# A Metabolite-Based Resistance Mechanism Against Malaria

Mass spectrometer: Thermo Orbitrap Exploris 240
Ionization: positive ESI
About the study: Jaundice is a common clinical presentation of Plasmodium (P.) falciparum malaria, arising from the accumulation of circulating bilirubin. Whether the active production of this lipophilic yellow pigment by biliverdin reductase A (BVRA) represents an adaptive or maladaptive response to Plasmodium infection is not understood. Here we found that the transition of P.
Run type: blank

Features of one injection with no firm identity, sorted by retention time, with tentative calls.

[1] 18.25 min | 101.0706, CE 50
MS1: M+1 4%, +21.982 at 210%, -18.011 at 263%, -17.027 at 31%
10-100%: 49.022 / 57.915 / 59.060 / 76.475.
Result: Likely formula C4H8N2O ([M+H]+, ion C4H9N2O+).
Peaks:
59.060 C2H7N2+ (loss of C2H2O)

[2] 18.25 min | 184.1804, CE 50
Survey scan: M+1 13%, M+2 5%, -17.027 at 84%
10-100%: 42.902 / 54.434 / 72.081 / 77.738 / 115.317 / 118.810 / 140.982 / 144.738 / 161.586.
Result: Composition C10H22N3+; not identified further. This scan alone may not settle the call. Some main peaks are unassigned, so the spectrum may be mixed.

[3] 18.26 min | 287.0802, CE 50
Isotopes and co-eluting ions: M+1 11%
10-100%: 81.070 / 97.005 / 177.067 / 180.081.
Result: Likely formula C9H20O6P2 ([M+H]+, ion C9H21O6P2+).
Ranked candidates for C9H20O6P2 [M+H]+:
CCC1(COP(C)(=O)OC)COP(C)(=O)OC1: 0.31
something else: 0.69
Peaks:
81.070 C6H9+
97.005 CH6O3P+
177.067 C7H14O3P+

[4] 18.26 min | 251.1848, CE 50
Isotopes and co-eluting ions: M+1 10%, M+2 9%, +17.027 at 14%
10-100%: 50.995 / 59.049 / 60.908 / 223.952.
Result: Best ion formula, uncertain: C12H27O5+. Some main peaks are unassigned, so the spectrum may be mixed.

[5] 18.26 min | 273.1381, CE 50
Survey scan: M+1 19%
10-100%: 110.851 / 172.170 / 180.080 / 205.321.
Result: Best ion formula, uncertain: C19H17N2+. This scan alone may not settle the call. Some main peaks are unassigned, so the spectrum may be mixed.

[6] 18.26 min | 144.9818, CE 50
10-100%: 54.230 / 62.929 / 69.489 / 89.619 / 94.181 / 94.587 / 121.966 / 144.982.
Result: Reads as inorganic or metal-containing ion. The spectrum may be mixed.

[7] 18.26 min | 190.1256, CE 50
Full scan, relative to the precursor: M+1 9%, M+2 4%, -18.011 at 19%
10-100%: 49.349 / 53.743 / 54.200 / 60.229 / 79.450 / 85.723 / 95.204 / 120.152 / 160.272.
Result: Best ion formula, uncertain: C9H20NOS+. This scan alone may not settle the call. Some main peaks are unassigned, so the spectrum may be mixed.

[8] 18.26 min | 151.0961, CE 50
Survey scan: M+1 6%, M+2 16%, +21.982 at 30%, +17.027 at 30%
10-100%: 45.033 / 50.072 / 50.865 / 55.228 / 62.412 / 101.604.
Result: Composition C6H15O4+; not identified further. This scan alone may not settle the call. Some main peaks are unassigned, so the spectrum may be mixed.

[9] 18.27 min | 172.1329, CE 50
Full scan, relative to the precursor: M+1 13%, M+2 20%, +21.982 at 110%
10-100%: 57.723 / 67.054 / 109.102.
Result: Composition C9H18NO2+; not identified further.
Peaks:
67.054 C5H7+
109.102 C8H13+ (loss of CH5NO2)

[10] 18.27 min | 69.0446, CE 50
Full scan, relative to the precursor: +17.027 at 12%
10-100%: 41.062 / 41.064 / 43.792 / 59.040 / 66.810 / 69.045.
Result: Best ion formula, uncertain: C3H5N2+. May be an in-source fragment.

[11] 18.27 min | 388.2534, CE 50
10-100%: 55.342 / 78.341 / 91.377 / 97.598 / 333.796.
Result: Best ion formula, uncertain: C16H38NO9+. This scan alone may not settle the call. Some main peaks are unassigned, so the spectrum may be mixed. The spectrum may be mixed.

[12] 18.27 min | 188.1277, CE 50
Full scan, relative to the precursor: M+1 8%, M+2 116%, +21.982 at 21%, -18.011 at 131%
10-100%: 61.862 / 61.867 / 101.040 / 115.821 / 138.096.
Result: Composition C9H18NO3+; not identified further. This scan alone may not settle the call. Some main peaks are unassigned, so the spectrum may be mixed.

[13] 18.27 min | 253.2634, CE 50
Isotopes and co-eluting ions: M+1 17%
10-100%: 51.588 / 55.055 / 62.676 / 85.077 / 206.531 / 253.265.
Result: Best ion formula, uncertain: C16H33N2+. This scan alone may not settle the call.

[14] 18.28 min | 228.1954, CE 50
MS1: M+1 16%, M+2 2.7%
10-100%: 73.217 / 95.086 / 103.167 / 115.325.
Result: Composition C13H26NO2+; not identified further. This scan alone may not settle the call. Some main peaks are unassigned, so the spectrum may be mixed.

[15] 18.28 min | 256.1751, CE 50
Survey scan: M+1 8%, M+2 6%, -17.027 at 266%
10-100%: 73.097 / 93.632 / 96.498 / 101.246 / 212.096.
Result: Composition C10H26NO6+; not identified further. This ion alone may not settle the call. Some main peaks are unassigned, so the spectrum may be mixed.

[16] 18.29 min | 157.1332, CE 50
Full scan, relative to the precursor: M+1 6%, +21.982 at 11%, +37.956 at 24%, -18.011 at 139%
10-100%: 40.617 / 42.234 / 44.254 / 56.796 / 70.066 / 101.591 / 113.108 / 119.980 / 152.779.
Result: Likely formula C8H16N2O ([M+H]+, ion C8H17N2O+). Some main peaks are unassigned, so the spectrum may be mixed.

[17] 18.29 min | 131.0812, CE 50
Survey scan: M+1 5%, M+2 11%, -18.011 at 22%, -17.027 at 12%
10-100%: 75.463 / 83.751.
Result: Composition C5H11N2O2+; not identified further. This scan alone may not settle the call.

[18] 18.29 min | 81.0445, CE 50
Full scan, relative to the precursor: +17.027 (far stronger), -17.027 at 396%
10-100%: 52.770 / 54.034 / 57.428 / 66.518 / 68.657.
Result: Composition C4H5N2+; not identified further. This ion alone may not settle the call. Some main peaks are unassigned, so the spectrum may be mixed.

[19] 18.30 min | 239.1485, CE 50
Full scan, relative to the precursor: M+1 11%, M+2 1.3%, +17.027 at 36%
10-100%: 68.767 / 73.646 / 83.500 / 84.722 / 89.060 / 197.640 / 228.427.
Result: Composition C10H23O6+; not identified further. This scan alone may not settle the call. Some main peaks are unassigned, so the spectrum may be mixed.

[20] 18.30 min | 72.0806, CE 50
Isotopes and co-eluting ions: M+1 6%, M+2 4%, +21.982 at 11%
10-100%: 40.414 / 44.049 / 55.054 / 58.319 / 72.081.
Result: Likely formula C4H9N ([M+H]+, ion C4H10N+).
Ranked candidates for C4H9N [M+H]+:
Pyrrolidine, C1CCNC1: 0.18
butan-1-imine, CCCC=N: 0.03
something else: 0.79
Peaks:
44.049 C2H6N+ (loss of C2H4)
55.054 C4H7+ (loss of NH3)
72.081 C4H10N+ precursor

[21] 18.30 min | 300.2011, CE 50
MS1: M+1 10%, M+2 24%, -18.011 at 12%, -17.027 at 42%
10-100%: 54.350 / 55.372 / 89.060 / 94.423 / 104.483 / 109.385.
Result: Composition C12H30NO7+; not identified further. This scan alone may not settle the call. Some main peaks are unassigned, so the spectrum may be mixed.

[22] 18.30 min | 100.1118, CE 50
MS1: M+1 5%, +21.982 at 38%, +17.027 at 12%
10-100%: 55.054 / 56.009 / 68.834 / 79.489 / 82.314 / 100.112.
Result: Composition C6H14N+; not identified further. This scan alone may not settle the call.

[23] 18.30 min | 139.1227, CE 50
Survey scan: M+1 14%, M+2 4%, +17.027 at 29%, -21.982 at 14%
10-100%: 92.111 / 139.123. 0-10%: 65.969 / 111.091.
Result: Composition C8H15N2+; not identified further. This scan alone may not settle the call.

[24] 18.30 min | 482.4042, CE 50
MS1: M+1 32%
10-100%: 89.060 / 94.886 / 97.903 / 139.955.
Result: Best ion formula, uncertain: C25H56NO7+. This scan alone may not settle the call. Some main peaks are unassigned, so the spectrum may be mixed.

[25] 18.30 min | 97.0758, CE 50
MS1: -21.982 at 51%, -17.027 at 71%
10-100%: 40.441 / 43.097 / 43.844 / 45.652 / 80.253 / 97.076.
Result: Composition C5H9N2+; not identified further. This scan alone may not settle the call. Some main peaks are unassigned, so the spectrum may be mixed.

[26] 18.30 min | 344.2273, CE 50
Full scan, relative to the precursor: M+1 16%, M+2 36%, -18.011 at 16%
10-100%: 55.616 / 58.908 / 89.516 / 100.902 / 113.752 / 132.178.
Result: Best ion formula, uncertain: C14H34NO8+. This scan alone may not settle the call. Some main peaks are unassigned, so the spectrum may be mixed.

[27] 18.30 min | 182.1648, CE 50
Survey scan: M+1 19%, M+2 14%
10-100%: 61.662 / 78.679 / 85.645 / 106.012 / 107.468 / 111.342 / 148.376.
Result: Best ion formula, uncertain: C10H20N3+. This scan alone may not settle the call. Some main peaks are unassigned, so the spectrum may be mixed.

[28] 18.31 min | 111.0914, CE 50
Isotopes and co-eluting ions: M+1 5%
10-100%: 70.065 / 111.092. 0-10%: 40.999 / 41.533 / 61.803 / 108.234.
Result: Composition C6H11N2+; not identified further. This scan alone may not settle the call.
Peaks:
70.065 C4H8N+ (loss of C2H3N)
111.092 C6H11N2+ precursor

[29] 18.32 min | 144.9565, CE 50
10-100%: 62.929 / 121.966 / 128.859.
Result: Reads as inorganic or metal-containing ion. This scan alone may not settle the call. The spectrum may be mixed.

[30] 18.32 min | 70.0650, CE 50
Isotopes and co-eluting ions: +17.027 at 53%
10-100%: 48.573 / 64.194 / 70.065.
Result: Composition C4H8N+; not identified further. May be an in-source fragment.

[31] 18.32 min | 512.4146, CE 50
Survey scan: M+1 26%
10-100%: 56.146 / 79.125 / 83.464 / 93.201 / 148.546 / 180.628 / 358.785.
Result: Best ion formula, uncertain: C26H58NO8+. This scan alone may not settle the call. Some main peaks are unassigned, so the spectrum may be mixed.

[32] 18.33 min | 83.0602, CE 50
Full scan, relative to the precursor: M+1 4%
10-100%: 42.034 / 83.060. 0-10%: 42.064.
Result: Composition C4H7N2+; not identified further. This scan alone may not settle the call.
Peaks:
42.034 C2H4N+ (loss of C2H3N)
83.060 C4H7N2+ precursor

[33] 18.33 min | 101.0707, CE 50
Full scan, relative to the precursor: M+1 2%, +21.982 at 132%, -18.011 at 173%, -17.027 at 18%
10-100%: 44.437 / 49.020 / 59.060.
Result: Likely formula C4H8N2O ([M+H]+, ion C4H9N2O+).
Peaks:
59.060 C2H7N2+ (loss of C2H2O)

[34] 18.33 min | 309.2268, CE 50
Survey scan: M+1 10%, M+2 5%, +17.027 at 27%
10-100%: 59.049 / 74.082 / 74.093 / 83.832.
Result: Best ion formula, uncertain: C15H33O6+. This scan alone may not settle the call. Some main peaks are unassigned, so the spectrum may be mixed.
